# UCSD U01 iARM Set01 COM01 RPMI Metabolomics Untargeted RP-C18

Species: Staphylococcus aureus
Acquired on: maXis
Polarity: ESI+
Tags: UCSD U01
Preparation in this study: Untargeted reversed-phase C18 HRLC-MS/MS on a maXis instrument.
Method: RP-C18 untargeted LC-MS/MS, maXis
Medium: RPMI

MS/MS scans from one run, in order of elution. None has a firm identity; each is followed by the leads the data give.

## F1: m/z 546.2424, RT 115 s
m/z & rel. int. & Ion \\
102.061 & 44 &  \\
181.066 & 40 & C13H9O+ \\
188.075 & 96 &  \\
199.076 & 94 & C13H11O2+ \\
203.106 & 999 & C13H15O2+ \\
204.110 & 113 &  \\
215.143 & 146 & C15H19O+ \\
217.085 & 126 & C13H13O3+ \\
227.069 & 70 & C14H11O3+ \\
230.117 & 69 & C14H16NO2+ \\
245.081 & 316 &  \\
302.175 & 61 & C18H24NO3+ \\
ID: C22H36N5O11+; most likely C22H35N5O11 as [M+H]+. No structure assigned. Confidence 0.88.
Ranked candidates for C22H35N5O11 [M+H]+: CC(C)C(NC(=O)C(CCC(=O)O)NC(=O)C(N)CC(=O)O)C(=O)N1CCCC1C(=O)NC(CO)C(=O)O (in silico): 13%; CC(C)C(NC(=O)C(CC(=O)O)NC(=O)C(N)CCC(=O)O)C(=O)N1CCCC1C(=O)NC(CO)C(=O)O (in silico): 4%; other: 83%

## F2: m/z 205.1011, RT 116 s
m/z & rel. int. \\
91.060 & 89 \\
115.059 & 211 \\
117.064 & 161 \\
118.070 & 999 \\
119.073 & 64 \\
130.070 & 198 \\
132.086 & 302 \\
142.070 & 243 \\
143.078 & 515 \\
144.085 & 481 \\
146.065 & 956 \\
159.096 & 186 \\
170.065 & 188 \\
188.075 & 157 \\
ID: Mass differences fit NH3 to 188.075, H2O + NH3 to 170.065, CH2O2 to 159.096, C2H5NO2 to 130.070. Candidate ion formulas, none certain: C8H17N2O2S+ 0.89. If right, neutral C8H16N2O2S, [M+H]+. Assuming C8H17N2O2S+: main product ions: 188.075 C8H14NO2S+, 170.065 C8H12NOS+, 159.096 C7H15N2S+, 146.065 C6H12NOS+, 144.085 C7H14NS+, 142.070 C7H12NS+, 132.086 C6H14NS+, 130.070 C6H12NS+, 118.070 C5H12NS+, 115.059 C6H11S+.

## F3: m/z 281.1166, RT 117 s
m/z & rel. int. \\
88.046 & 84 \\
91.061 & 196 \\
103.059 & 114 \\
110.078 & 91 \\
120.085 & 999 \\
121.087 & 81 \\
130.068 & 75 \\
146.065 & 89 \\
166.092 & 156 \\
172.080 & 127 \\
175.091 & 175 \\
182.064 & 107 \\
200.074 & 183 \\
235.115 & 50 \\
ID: [M+H]+ of C13H16N2O5; probably Asp-Phe, NC(CC(=O)O)C(=O)NC(Cc1ccccc1)C(=O)O or a near isomer.

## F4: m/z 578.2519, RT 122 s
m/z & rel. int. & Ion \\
129.107 & 394 &  \\
171.080 & 259 & C12H11O+ \\
182.050 & 661 &  \\
183.153 & 999 &  \\
188.074 & 503 & C8H14NO2S+ \\
205.101 & 253 &  \\
211.149 & 472 & C16H19+ \\
215.142 & 242 & C15H19O+ \\
217.085 & 268 &  \\
229.158 & 264 & C16H21O+ \\
245.079 & 195 &  \\
246.046 & 201 &  \\
263.071 & 654 &  \\
316.190 & 726 &  \\
ID: C23H40N5O10S+; most likely C23H39N5O10S as [M+H]+. No structure assigned. This scan alone may not settle the call. Confidence 0.80.

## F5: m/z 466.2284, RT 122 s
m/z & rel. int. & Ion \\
146.063 & 136 &  \\
147.117 & 89 & C11H15+ \\
188.075 & 578 &  \\
189.077 & 113 &  \\
205.101 & 144 &  \\
241.117 & 120 &  \\
338.172 & 506 &  \\
339.119 & 107 &  \\
421.209 & 291 & C18H30N4NaO6+ (loss of CH3NO) \\
422.213 & 117 &  \\
436.218 & 108 & C18H31N5NaO6+ (loss of CH2O) \\
449.205 & 140 & C19H30N4NaO7+ (loss of NH3) \\
464.250 & 142 &  \\
466.230 & 999 & C19H33N5NaO7+ (precursor) \\
ID: C19H33N5NaO7+; most likely C19H33N5O7 as [M+Na]+. No structure assigned. Confidence 0.76.

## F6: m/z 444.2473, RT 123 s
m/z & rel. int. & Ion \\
70.072 & 137 &  \\
86.102 & 107 &  \\
130.054 & 177 &  \\
147.081 & 473 & C10H11O+ \\
148.085 & 43 &  \\
173.133 & 229 & C13H17+ \\
185.169 & 42 &  \\
213.091 & 62 & C14H13O2+ \\
227.107 & 125 & C15H15O2+ \\
230.118 & 263 & C14H16NO2+ \\
244.133 & 999 & C15H18NO2+ \\
245.134 & 134 &  \\
ID: C19H34N5O7+; most likely C19H33N5O7 as [M+H]+. No structure assigned. This scan alone may not settle the call. Confidence 0.90.
Ranked candidates for C19H33N5O7 [M+H]+: CCC(C)C(NC(=O)C(N)CO)C(=O)N1CCCC1C(=O)NC(CCC(N)=O)C(=O)O (in silico): 10%; CC(C)CC(NC(=O)C(N)CO)C(=O)N1CCCC1C(=O)NC(CCC(N)=O)C(=O)O (in silico): 5%; other: 85%

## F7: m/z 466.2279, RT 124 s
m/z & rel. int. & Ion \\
110.078 & 126 &  \\
146.065 & 123 &  \\
188.075 & 749 &  \\
205.098 & 102 &  \\
308.167 & 125 & C12H23N5NaO3+ (loss of C7H10O4) \\
338.174 & 399 & C16H24N3O5+ (loss of C3H9N2NaO2) \\
339.171 & 103 &  \\
350.212 & 116 &  \\
375.240 & 109 & C18H32N4NaO3+ (loss of CHNO4) \\
421.210 & 304 & C18H30N4NaO6+ (loss of CH3NO) \\
436.219 & 167 & C18H31N5NaO6+ (loss of CH2O) \\
449.205 & 150 & C19H30N4NaO7+ (loss of NH3) \\
464.245 & 103 &  \\
466.228 & 999 & C19H33N5NaO7+ (precursor) \\
ID: C19H33N5NaO7+; most likely C19H33N5O7 as [M+Na]+. No structure assigned. Confidence 0.77.

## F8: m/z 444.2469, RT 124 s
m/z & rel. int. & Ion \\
70.072 & 139 &  \\
86.102 & 105 &  \\
130.055 & 171 &  \\
147.081 & 537 & C10H11O+ \\
173.132 & 247 & C13H17+ \\
213.090 & 55 & C14H13O2+ \\
227.107 & 125 & C15H15O2+ \\
230.117 & 218 & C14H16NO2+ \\
244.132 & 999 & C15H18NO2+ \\
245.136 & 131 &  \\
ID: C19H34N5O7+; most likely C19H33N5O7 as [M+H]+. No structure assigned. This scan alone may not settle the call. Confidence 0.90.
Ranked candidates for C19H33N5O7 [M+H]+: CCC(C)C(NC(=O)C(N)CO)C(=O)N1CCCC1C(=O)NC(CCC(N)=O)C(=O)O (in silico): 10%; CC(C)CC(NC(=O)C(N)CO)C(=O)N1CCCC1C(=O)NC(CCC(N)=O)C(=O)O (in silico): 5%; other: 85%

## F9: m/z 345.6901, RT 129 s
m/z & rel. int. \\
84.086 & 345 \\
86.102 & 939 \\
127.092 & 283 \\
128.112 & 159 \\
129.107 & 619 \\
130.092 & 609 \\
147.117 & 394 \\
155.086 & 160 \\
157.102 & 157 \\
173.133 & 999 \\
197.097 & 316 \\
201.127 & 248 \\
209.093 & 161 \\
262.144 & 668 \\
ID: No confident match or formula.

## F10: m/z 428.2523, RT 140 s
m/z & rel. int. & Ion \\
70.071 & 132 &  \\
86.102 & 75 &  \\
130.055 & 155 &  \\
147.082 & 587 & C10H11O+ \\
148.086 & 45 &  \\
157.102 & 57 & C12H13+ \\
157.139 & 151 &  \\
227.107 & 145 & C15H15O2+ \\
244.132 & 999 &  \\
245.135 & 191 &  \\
ID: Best ion formula, uncertain: C19H34N5O6+. Confidence 0.62.
Ranked candidates for C19H33N5O6 [M+H]+: CCC(C)C(NC(=O)C(C)N)C(=O)N1CCCC1C(=O)NC(CCC(N)=O)C(=O)O (in silico): 9%; CC(C)CC(NC(=O)C(C)N)C(=O)N1CCCC1C(=O)NC(CCC(N)=O)C(=O)O (in silico): 4%; other: 87%

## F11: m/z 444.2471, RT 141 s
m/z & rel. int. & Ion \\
70.072 & 130 &  \\
86.102 & 70 &  \\
130.055 & 156 &  \\
147.081 & 550 & C10H11O+ \\
173.133 & 282 & C13H17+ \\
227.106 & 121 & C15H15O2+ \\
230.117 & 81 & C14H16NO2+ \\
244.133 & 999 & C15H18NO2+ \\
245.136 & 141 &  \\
ID: C19H34N5O7+; most likely C19H33N5O7 as [M+H]+. No structure assigned. This scan alone may not settle the call. Confidence 0.93.
Ranked candidates for C19H33N5O7 [M+H]+: CCC(C)C(NC(=O)C(N)CO)C(=O)N1CCCC1C(=O)NC(CCC(N)=O)C(=O)O (in silico): 11%; CC(C)CC(NC(=O)C(N)CO)C(=O)N1CCCC1C(=O)NC(CCC(N)=O)C(=O)O (in silico): 6%; other: 83%

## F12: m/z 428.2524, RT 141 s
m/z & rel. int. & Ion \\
70.072 & 100 &  \\
86.103 & 69 &  \\
130.055 & 123 &  \\
147.081 & 500 & C10H11O+ \\
157.103 & 41 &  \\
157.139 & 148 &  \\
227.107 & 123 & C15H15O2+ \\
244.133 & 999 &  \\
245.136 & 129 &  \\
ID: Best ion formula, uncertain: C19H34N5O6+. Confidence 0.62.
Ranked candidates for C19H33N5O6 [M+H]+: CCC(C)C(NC(=O)C(C)N)C(=O)N1CCCC1C(=O)NC(CCC(N)=O)C(=O)O (in silico): 9%; CC(C)CC(NC(=O)C(C)N)C(=O)N1CCCC1C(=O)NC(CCC(N)=O)C(=O)O (in silico): 4%; other: 87%

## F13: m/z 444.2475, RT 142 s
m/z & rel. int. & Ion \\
70.072 & 128 &  \\
86.102 & 76 &  \\
130.055 & 160 &  \\
147.081 & 551 & C10H11O+ \\
173.133 & 280 & C13H17+ \\
227.106 & 125 & C15H15O2+ \\
230.117 & 65 & C14H16NO2+ \\
244.133 & 999 & C15H18NO2+ \\
245.136 & 153 &  \\
ID: C19H34N5O7+; most likely C19H33N5O7 as [M+H]+. No structure assigned. This scan alone may not settle the call. Confidence 0.93.
Ranked candidates for C19H33N5O7 [M+H]+: CCC(C)C(NC(=O)C(N)CO)C(=O)N1CCCC1C(=O)NC(CCC(N)=O)C(=O)O (in silico): 11%; CC(C)CC(NC(=O)C(N)CO)C(=O)N1CCCC1C(=O)NC(CCC(N)=O)C(=O)O (in silico): 6%; other: 83%

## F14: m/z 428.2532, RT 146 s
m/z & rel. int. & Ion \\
70.072 & 91 &  \\
86.103 & 80 &  \\
130.055 & 142 &  \\
147.082 & 530 & C10H11O+ \\
157.139 & 144 &  \\
227.106 & 113 & C15H15O2+ \\
244.133 & 999 &  \\
245.136 & 133 &  \\
ID: Best ion formula, uncertain: C19H34N5O6+. Confidence 0.62.
Ranked candidates for C19H33N5O6 [M+H]+: CCC(C)C(NC(=O)C(C)N)C(=O)N1CCCC1C(=O)NC(CCC(N)=O)C(=O)O (in silico): 9%; CC(C)CC(NC(=O)C(C)N)C(=O)N1CCCC1C(=O)NC(CCC(N)=O)C(=O)O (in silico): 4%; other: 87%

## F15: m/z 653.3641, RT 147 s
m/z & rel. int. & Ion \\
129.108 & 882 &  \\
169.139 & 247 &  \\
197.133 & 271 & C15H17+ \\
240.138 & 133 & C16H18NO+ \\
244.133 & 390 &  \\
286.180 & 469 &  \\
287.184 & 78 &  \\
351.170 & 97 &  \\
368.196 & 132 &  \\
414.275 & 90 &  \\
465.251 & 146 &  \\
536.322 & 109 & C25H42N7O6+ (loss of C4H7NO3) \\
564.317 & 224 & C26H42N7O7+ (loss of C3H7NO2) \\
653.365 & 999 & C29H49N8O9+ (precursor) \\
ID: C29H49N8O9+; most likely C29H48N8O9 as [M+H]+. No structure assigned. Class: Polypeptides. Confidence 0.91.
Ranked candidates for C29H48N8O9 [M+H]+: CC(NC(=O)C(NC(=O)C1CCCN1C(=O)C(CCCCN)NC(=O)C(CCC(N)=O)NC(=O)C1CCC(=O)N1)C(C)C)C(=O)O (in silico): 14%; other: 86%

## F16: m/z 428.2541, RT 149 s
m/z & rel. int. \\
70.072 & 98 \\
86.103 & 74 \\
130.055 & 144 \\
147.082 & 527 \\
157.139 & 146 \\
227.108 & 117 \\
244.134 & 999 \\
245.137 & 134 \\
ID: Best ion formula, uncertain: C19H34N5O6+. Some main peaks are unassigned, so the spectrum may be mixed.

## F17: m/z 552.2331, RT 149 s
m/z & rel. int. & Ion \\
70.072 & 70 &  \\
136.081 & 774 &  \\
137.084 & 74 &  \\
159.082 & 108 & C11H11O+ \\
187.076 & 76 & C12H11O2+ \\
203.108 & 999 & C13H15O2+ \\
204.110 & 115 &  \\
244.134 & 87 & C15H18NO2+ \\
366.169 & 60 &  \\
ID: C24H34N5O10+; most likely C24H33N5O10 as [M+H]+. No structure assigned. Class: Polypeptides. This scan alone may not settle the call. Confidence 0.91.
Ranked candidates for C24H33N5O10 [M+H]+: CC(NC(=O)C(N)CC(=O)O)C(=O)NC(Cc1ccc(O)cc1)C(=O)N1CCCC1C(=O)NC(CO)C(=O)O: 49%; other: 51%

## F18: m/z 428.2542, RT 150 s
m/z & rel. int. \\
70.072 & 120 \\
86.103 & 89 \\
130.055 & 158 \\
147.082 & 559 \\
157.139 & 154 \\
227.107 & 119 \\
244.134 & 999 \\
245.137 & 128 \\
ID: Best ion formula, uncertain: C19H34N5O6+. Some main peaks are unassigned, so the spectrum may be mixed.

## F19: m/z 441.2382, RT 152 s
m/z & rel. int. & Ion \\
70.072 & 179 &  \\
116.076 & 257 &  \\
147.082 & 196 & C10H11O+ \\
169.139 & 999 &  \\
170.142 & 122 &  \\
173.134 & 110 & C13H17+ \\
197.133 & 536 & C15H17+ \\
198.136 & 69 &  \\
201.128 & 81 & C14H17O+ \\
227.107 & 676 & C15H15O2+ \\
228.111 & 87 &  \\
229.123 & 89 & C15H17O2+ \\
244.134 & 359 & C15H18NO2+ (loss of C5H15N3O5) \\
326.175 & 248 &  \\
ID: Best ion formula, uncertain: C20H33N4O7+. The call may need more than this one scan. Confidence 0.62.

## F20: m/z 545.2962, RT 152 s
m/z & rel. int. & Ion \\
70.072 & 66 &  \\
119.087 & 239 & C9H11+ \\
171.118 & 65 & C13H15+ \\
195.081 & 108 & C14H11O+ \\
199.113 & 66 &  \\
202.124 & 99 & C13H16NO+ \\
213.093 & 96 &  \\
215.144 & 999 & C15H19O+ \\
216.147 & 137 &  \\
230.118 & 857 & C14H16NO2+ \\
231.122 & 110 &  \\
298.181 & 61 & C19H24NO2+ \\
316.191 & 227 & C19H26NO3+ \\
331.165 & 211 &  \\
ID: C23H41N6O9+; most likely C23H40N6O9 as [M+H]+. No structure assigned. Class: Carboxylic acids and derivatives. This scan alone may not settle the call. Confidence 0.93.
Ranked candidates for C23H40N6O9 [M+H]+: CC(C)C(NC(=O)C1CCCN1C(=O)C(NC(=O)C(CCC(N)=O)NC(=O)C(N)C(C)O)C(C)O)C(=O)O (in silico): 19%; other: 81%

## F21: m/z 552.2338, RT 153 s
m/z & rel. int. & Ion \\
70.072 & 78 &  \\
136.081 & 826 &  \\
137.084 & 86 &  \\
159.082 & 126 & C11H11O+ \\
187.077 & 79 & C12H11O2+ \\
203.108 & 999 & C13H15O2+ \\
204.111 & 105 &  \\
366.171 & 52 & C22H24NO4+ (loss of C2H10N4O6) \\
ID: C24H34N5O10+; most likely C24H33N5O10 as [M+H]+. No structure assigned. Class: Polypeptides. This scan alone may not settle the call. Confidence 0.84.
Ranked candidates for C24H33N5O10 [M+H]+: CC(NC(=O)C(N)CC(=O)O)C(=O)NC(Cc1ccc(O)cc1)C(=O)N1CCCC1C(=O)NC(CO)C(=O)O: 44%; other: 56%

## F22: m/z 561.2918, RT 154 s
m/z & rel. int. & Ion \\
169.102 & 137 & C13H13+ \\
186.129 & 165 & C13H16N+ \\
197.097 & 222 & C14H13O+ \\
214.124 & 999 & C14H16NO+ \\
215.142 & 223 & C15H19O+ \\
216.103 & 168 & C13H14NO2+ \\
219.139 & 124 & C14H19O2+ \\
244.098 & 502 & C14H14NO3+ \\
298.144 & 112 & C18H20NO3+ \\
326.139 & 226 &  \\
343.166 & 968 &  \\
344.166 & 197 & C11H26N3O9+ \\
357.181 & 147 & C20H25N2O4+ \\
411.228 & 143 &  \\
ID: C23H41N6O10+; most likely C23H40N6O10 as [M+H]+. No structure assigned. This scan alone may not settle the call. Confidence 0.78.

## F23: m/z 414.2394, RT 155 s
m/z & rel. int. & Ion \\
70.073 & 167 &  \\
86.103 & 110 &  \\
130.056 & 215 &  \\
143.124 & 213 &  \\
147.082 & 633 & C10H11O+ \\
148.085 & 45 &  \\
227.108 & 121 & C15H15O2+ (loss of C3H17N5O4) \\
244.134 & 999 & C15H18NO2+ (loss of C3H14N4O4) \\
245.137 & 122 &  \\
ID: C18H32N5O6+; most likely C18H31N5O6 as [M+H]+. No structure assigned. Class: Polypeptides. This scan alone may not settle the call. Confidence 0.87.
Ranked candidates for C18H31N5O6 [M+H]+: CCC(C)C(NC(=O)CN)C(=O)N1CCCC1C(=O)NC(CCC(N)=O)C(=O)O (in silico): 9%; CC(C)CC(NC(=O)CN)C(=O)N1CCCC1C(=O)NC(CCC(N)=O)C(=O)O (in silico): 4%; other: 87%

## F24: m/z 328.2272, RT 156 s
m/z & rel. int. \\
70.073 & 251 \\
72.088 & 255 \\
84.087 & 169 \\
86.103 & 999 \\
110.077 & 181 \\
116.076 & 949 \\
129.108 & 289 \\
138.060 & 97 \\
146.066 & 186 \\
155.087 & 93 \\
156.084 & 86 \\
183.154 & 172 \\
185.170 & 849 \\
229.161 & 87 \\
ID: Best ion formula, uncertain: C16H30N3O4+. Some main peaks are unassigned, so the spectrum may be mixed.

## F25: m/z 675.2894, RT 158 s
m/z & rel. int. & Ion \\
70.073 & 59 &  \\
157.103 & 93 &  \\
185.098 & 193 &  \\
217.087 & 79 &  \\
227.072 & 61 &  \\
235.098 & 213 &  \\
244.135 & 260 & C15H18NO2+ \\
245.083 & 247 &  \\
314.140 & 51 &  \\
332.151 & 999 &  \\
333.154 & 168 &  \\
344.151 & 45 &  \\
431.220 & 41 &  \\
504.251 & 45 &  \\
ID: C27H43N6O14+; most likely C27H42N6O14 as [M+H]+. No structure assigned. This scan alone may not settle the call. Confidence 0.80.

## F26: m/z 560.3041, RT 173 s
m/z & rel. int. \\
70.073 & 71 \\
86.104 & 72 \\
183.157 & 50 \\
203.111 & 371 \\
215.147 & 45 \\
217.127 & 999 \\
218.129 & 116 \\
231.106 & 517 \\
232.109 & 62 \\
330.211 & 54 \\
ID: Candidate ion formulas, none certain: C31H46NO6S+ 0.09.

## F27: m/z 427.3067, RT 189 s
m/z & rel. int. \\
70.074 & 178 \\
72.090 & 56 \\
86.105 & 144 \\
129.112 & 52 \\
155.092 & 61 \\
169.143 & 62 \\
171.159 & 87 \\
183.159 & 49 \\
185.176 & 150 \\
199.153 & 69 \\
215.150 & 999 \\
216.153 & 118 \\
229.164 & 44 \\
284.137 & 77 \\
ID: Not annotated.

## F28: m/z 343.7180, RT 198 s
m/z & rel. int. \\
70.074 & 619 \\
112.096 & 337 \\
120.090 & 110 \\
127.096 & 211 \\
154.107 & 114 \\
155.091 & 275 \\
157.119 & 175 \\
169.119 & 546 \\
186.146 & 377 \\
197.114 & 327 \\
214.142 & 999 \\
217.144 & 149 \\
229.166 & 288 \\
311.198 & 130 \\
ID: No confident match or formula.

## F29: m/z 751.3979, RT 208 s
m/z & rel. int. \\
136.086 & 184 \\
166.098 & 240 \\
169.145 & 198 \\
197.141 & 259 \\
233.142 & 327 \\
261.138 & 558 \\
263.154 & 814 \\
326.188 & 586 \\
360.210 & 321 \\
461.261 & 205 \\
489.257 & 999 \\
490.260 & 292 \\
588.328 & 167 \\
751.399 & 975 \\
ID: Unknown.
